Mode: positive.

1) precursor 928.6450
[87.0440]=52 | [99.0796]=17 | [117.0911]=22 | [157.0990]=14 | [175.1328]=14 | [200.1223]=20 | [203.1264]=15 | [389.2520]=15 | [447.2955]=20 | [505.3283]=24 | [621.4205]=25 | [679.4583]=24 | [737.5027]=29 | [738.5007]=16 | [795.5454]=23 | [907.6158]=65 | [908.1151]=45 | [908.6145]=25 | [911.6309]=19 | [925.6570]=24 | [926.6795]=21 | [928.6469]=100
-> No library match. Formula: undetermined. Fragments with one fitting formula: 117.0911 C6H13O2+, 87.0440 C4H7O2+. It comes off at 580 s.

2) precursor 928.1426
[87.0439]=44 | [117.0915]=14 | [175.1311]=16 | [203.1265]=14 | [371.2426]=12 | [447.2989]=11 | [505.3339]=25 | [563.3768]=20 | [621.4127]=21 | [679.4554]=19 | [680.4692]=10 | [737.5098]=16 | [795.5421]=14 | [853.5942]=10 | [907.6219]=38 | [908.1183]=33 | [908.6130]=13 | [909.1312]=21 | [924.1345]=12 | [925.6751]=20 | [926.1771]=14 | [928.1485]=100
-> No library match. Formula: undetermined. Fragments with one fitting formula: 117.0915 C6H13O2+, 87.0439 C4H7O2+. It comes off at 581 s.

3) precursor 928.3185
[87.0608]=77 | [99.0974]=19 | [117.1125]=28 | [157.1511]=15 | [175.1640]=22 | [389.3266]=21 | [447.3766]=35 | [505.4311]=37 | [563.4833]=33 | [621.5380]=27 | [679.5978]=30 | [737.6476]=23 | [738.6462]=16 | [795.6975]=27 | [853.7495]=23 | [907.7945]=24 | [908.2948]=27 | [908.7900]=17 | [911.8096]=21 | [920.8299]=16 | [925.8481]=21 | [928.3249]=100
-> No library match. Formula: undetermined. Fragments with one fitting formula: 117.1125 C4H13N4+. It comes off at 580 s.

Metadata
Organism: Homo sapiens
MS platform: maXis
Study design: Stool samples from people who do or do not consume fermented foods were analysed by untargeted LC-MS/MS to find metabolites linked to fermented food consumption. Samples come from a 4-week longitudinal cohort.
Material: feces
Project: Danone fermentation study
Keywords: fecal, fermentation, fermented foods
MassIVE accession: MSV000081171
